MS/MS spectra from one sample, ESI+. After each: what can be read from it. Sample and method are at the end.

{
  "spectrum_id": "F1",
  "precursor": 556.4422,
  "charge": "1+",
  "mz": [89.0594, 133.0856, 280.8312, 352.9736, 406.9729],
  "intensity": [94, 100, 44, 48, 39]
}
Likely formula C28H58O9 ([M+NH4]+, ion C28H62NO9+). Confidence 0.73. Retention 8.7 min. Collision energy 30.
Fragment ions: 89.0594 = C4H9O2+ | 133.0856 = C6H13O3+
Chance of each structure for C28H58O9 [M+NH4]+: Octaethylene glycol monododecyl ether, CCCCCCCCCCCCOCCOCCOCCOCCOCCOCCOCCOCCO 0.30 | CCCCCCOCCOCCOCCOCCOCCOCCOCCOCCOCCCCCC 0.07 | CCCCCCCOCCOCCOCCOCCOCCOCCOCCOCCOCCCCC 0.07 | other 0.56

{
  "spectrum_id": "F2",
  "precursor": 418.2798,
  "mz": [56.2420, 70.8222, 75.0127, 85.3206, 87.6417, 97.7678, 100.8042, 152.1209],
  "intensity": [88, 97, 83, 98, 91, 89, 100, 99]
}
Ion formula probably C21H40NO7+. This scan alone may not settle the call. Much of the strong signal is not assigned to this ion. The spectrum may be mixed. Retention 8.8 min. Collision energy 30.

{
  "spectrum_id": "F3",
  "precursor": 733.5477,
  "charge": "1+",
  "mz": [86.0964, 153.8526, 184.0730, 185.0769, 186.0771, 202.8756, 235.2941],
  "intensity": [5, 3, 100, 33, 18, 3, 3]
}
Tentatively the lipid PC 29:0 (C37H74NO8P, [M+CH3CN+H]+). This ion alone may not settle the call. Confidence 0.51. Retention 8.7 min. Collision energy 30.
Fragment ions: 86.0964 = C5H12N+ | 184.0730 = C5H15NO4P+

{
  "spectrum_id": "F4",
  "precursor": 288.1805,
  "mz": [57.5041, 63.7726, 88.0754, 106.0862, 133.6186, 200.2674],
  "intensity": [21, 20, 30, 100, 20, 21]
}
Ion formula C14H26NO5+; adduct and structure open. Confidence 0.98. The spectrum may be mixed. Retention 8.8 min. Collision energy 30.
Fragment ions: 88.0754 = C4H10NO+ | 106.0862 = C4H12NO2+

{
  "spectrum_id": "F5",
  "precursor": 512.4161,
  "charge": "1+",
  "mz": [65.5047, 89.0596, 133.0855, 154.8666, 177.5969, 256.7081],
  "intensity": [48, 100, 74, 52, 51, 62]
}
Ion formula C26H58NO8+; adduct and structure open. This scan alone may not settle the call. Much of the strong signal is not assigned to this ion. Retention 8.8 min. Collision energy 30.

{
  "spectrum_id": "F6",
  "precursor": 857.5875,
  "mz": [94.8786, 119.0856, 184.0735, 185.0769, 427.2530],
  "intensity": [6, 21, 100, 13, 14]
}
Probably PC 42:9, C50H82NO8P, as [M+H]+. The selected precursor is its M+1 isotope peak. Confidence 0.84. Retention 8.7 min. Collision energy 30.

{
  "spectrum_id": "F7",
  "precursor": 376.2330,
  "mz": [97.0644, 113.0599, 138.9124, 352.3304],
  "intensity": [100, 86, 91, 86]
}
Ion formula probably C18H34NO7+. This scan alone may not settle the call. Confidence 0.83. Retention 8.7 min. Collision energy 30.
Fragment ions: 97.0644 = C6H9O+ | 113.0599 = C6H9O2+

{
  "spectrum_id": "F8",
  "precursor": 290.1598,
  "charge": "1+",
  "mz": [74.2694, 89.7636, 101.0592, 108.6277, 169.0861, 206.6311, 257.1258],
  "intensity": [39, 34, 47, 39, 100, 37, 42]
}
Ion formula probably C13H24NO6+. Confidence 0.64. Retention 8.7 min. Collision energy 30.
Fragment ions: 101.0592 = C5H9O2+ | 169.0861 = C9H13O3+ | 257.1258 = C12H19NO5+•
Chance of each structure for C13H23NO6 [M+H]+: diethyl 2-[(2S)-4-methyl-1-nitropentan-2-yl]propanedioate, CCOC(=O)C(C(=O)OCC)C(CC(C)C)C[N+](=O)[O-] 0.18 | other 0.82

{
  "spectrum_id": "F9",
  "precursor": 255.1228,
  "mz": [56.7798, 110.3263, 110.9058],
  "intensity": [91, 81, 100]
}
Ion formula probably C13H19O5+. This ion alone may not settle the call. Much of the strong signal is not assigned to this ion. The spectrum may be mixed. Retention 8.7 min. Collision energy 30.

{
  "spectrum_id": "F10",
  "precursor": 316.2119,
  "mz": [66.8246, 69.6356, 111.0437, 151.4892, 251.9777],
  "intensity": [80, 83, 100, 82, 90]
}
Ion formula C16H30NO5+; adduct and structure open. This scan alone may not settle the call. Much of the strong signal is not assigned to this ion. The spectrum may be mixed. Retention 8.7 min. Collision energy 30.

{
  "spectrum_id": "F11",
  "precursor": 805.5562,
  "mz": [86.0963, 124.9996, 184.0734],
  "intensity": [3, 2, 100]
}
Probably PC 38:7, C46H78NO8P, as [M+H]+. The selected precursor is its M+1 isotope peak. Confidence 0.88. Retention 8.8 min. Collision energy 30.

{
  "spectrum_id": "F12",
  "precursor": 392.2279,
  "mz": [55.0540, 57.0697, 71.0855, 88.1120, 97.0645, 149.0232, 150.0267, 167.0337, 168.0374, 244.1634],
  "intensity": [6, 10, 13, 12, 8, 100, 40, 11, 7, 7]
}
Ion formula probably C18H34NO8+. This ion alone may not settle the call. Confidence 0.67. The spectrum may be mixed. Retention 8.7 min. Collision energy 30.
Fragment ions: 55.0540 = C4H7+ | 57.0697 = C4H9+ | 71.0855 = C5H11+ | 88.1120 = C5H14N+ | 97.0645 = C6H9O+ | 149.0232 = C8H5O3+ | 167.0337 = C8H7O4+

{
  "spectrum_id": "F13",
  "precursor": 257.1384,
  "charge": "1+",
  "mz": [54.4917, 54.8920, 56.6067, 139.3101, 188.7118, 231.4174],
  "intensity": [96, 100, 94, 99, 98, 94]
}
Ion formula probably C13H21O5+. This ion alone may not settle the call. Much of the strong signal is not assigned to this ion. Retention 8.7 min. Collision energy 30.

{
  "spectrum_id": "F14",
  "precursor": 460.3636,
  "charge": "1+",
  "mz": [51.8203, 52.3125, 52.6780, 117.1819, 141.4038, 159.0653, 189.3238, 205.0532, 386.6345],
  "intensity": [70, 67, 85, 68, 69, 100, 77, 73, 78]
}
Ion formula C25H50NO6+; adduct and structure open. This scan alone may not settle the call. Much of the strong signal is not assigned to this ion. Retention 8.8 min. Collision energy 30.

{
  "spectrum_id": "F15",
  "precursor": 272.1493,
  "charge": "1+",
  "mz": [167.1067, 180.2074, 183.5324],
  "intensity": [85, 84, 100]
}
Ion formula C13H22NO5+; adduct and structure open. This scan alone may not settle the call. Much of the strong signal is not assigned to this ion. Retention 8.8 min. Collision energy 30.

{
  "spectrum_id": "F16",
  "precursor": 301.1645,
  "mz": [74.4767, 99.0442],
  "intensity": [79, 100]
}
Ion formula probably C15H25O6+. This ion alone may not settle the call. Confidence 0.87. Retention 8.7 min. Collision energy 30.
Fragment ions: 99.0442 = C5H7O2+

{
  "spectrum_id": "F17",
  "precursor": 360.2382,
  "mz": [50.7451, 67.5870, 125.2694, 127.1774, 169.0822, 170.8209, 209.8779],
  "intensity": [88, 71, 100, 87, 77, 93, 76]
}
Ion formula probably C18H34NO6+. This scan alone may not settle the call. Much of the strong signal is not assigned to this ion. Retention 8.7 min. Collision energy 30.

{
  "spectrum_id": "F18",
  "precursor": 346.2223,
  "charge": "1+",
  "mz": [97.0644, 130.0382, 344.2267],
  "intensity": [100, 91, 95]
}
Ion formula probably C17H32NO6+. This scan alone may not settle the call. Much of the strong signal is not assigned to this ion. Retention 8.8 min. Collision energy 30.

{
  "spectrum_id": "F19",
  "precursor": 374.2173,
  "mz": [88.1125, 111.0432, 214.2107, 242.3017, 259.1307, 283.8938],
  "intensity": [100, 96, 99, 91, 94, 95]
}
Ion formula probably C18H32NO7+. This scan alone may not settle the call. The spectrum may be mixed. Retention 8.7 min. Collision energy 30.

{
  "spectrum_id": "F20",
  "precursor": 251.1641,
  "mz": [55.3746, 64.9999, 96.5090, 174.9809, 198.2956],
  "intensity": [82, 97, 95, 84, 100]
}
Ion formula probably C15H23O3+. This scan alone may not settle the call. Much of the strong signal is not assigned to this ion. Retention 8.8 min. Collision energy 30.

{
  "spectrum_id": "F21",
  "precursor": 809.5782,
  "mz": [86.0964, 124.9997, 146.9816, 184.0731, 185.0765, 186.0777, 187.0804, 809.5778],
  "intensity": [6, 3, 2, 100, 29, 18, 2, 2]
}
Ion formula probably C45H82N2O8P+. Retention 8.7 min. Collision energy 30.
Fragment ions: 86.0964 = C5H12N+ | 184.0731 = C5H15NO4P+ | 809.5778 = C45H82N2O8P+ (precursor)

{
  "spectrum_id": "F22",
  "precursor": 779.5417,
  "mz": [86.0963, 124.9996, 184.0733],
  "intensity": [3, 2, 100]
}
Ion formula probably C44H77NO8P+. Retention 8.7 min. Collision energy 30.

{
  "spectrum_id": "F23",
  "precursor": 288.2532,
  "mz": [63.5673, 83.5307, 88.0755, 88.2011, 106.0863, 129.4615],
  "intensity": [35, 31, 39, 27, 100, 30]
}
[M+H]+ of C16H33NO3; probably Lauryl diethanolamide, CCCCCCCCCCCC(=O)N(CCO)CCO or a near isomer. Confidence 0.71. Retention 8.8 min. Collision energy 30.
Fragment ions: 88.0755 = C4H10NO+ | 106.0863 = C4H12NO2+
Chance of each structure for C16H33NO3 [M+H]+: Lauryl diethanolamide, CCCCCCCCCCCC(=O)N(CCO)CCO 0.44 | other 0.56

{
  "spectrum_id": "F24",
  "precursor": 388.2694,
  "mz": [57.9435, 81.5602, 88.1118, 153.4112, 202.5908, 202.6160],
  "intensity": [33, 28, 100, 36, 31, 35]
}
Ion formula probably C20H38NO6+. This scan alone may not settle the call. Much of the strong signal is not assigned to this ion. The spectrum may be mixed. Retention 8.7 min. Collision energy 30.

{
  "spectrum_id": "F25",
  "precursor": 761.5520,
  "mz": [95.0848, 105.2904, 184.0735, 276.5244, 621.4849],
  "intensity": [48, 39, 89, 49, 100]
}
Ion formula probably C41H79NO9P+. Retention 8.8 min. Collision energy 30.

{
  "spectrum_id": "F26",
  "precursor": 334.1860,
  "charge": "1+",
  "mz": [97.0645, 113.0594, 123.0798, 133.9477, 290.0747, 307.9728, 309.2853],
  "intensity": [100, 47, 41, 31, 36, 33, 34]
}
Likely formula C15H24O7 ([M+NH4]+, ion C15H28NO7+). This scan alone may not settle the call. Confidence 0.75. Retention 8.7 min. Collision energy 30.
Fragment ions: 97.0645 = C6H9O+ | 113.0594 = C6H9O2+ | 123.0798 = C8H11O+

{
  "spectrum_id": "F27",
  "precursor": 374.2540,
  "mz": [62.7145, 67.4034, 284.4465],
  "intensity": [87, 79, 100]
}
Ion formula probably C19H36NO6+. This scan alone may not settle the call. Much of the strong signal is not assigned to this ion. The spectrum may be mixed. Retention 8.7 min. Collision energy 30.

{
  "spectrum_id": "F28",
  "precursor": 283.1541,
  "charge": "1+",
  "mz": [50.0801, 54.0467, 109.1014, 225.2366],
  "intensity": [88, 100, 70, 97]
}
Ion formula probably C15H23O5+. This scan alone may not settle the call. Much of the strong signal is not assigned to this ion. Retention 8.7 min. Collision energy 30.

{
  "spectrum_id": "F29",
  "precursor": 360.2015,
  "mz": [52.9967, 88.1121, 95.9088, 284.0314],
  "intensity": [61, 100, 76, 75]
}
Ion formula probably C17H30NO7+. This ion alone may not settle the call. Much of the strong signal is not assigned to this ion. The spectrum may be mixed. Retention 8.7 min. Collision energy 30.

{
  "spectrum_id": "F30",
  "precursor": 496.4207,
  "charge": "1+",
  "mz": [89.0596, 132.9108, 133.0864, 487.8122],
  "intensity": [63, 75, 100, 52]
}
Likely formula C26H54O7 ([M+NH4]+, ion C26H58NO7+). Likely class: Organooxygen compounds. This scan alone may not settle the call. Confidence 0.92. Retention 8.7 min. Collision energy 30.
Chance of each structure for C26H54O7 [M+NH4]+: 3,6,9,12,15,18-Hexaoxadotriacontan-1-ol, CCCCCCCCCCCCCCOCCOCCOCCOCCOCCOCCO 0.42 | other 0.58

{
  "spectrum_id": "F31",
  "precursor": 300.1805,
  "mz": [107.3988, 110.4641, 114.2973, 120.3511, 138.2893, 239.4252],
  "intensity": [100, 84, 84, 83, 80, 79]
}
Ion formula C15H26NO5+; adduct and structure open. This scan alone may not settle the call. Much of the strong signal is not assigned to this ion. Retention 8.7 min. Collision energy 30.

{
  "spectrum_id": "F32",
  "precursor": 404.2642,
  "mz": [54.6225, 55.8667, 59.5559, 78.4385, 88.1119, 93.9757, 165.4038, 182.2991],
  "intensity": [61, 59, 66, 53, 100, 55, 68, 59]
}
Ion formula probably C20H38NO7+. This scan alone may not settle the call. Much of the strong signal is not assigned to this ion. Retention 8.7 min. Collision energy 30.

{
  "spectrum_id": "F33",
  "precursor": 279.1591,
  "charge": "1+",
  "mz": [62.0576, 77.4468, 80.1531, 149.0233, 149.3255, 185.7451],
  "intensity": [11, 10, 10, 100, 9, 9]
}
Likely formula C16H22O4 ([M+H]+, ion C16H23O4+). This scan alone may not settle the call. Confidence 0.81. Retention 8.7 min. Collision energy 30.
Fragment ions: 149.0233 = C8H5O3+
Chance of each structure for C16H22O4 [M+H]+: Dibutyl phthalate, CCCCOC(=O)c1ccccc1C(=O)OCCCC 0.29 | Diisobutyl phthalate, CC(C)COC(=O)c1ccccc1C(=O)OCC(C)C 0.20 | Octyl hydrogen phthalate, CCCCCCCCOC(=O)c1ccccc1C(=O)O 0.04 | other 0.47

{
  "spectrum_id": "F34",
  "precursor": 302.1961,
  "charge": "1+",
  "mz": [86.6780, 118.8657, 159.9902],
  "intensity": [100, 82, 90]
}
Ion formula probably C15H28NO5+. This scan alone may not settle the call. Much of the strong signal is not assigned to this ion. Retention 8.7 min. Collision energy 30.

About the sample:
Organism or sample type: Caenorhabditis elegans
Acquired on: Thermo Orbitrap ID-X Tribrid
Study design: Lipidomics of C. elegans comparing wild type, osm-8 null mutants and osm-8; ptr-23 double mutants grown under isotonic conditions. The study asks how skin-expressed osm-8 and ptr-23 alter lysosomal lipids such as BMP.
Genotype: wild type
Time: day 1 adult
Medium: NGM plates with OP50, 51 mM NaCl
Material: whole worms (day 1 adults)
Method: positive mode lipidomics, C18
Dataset: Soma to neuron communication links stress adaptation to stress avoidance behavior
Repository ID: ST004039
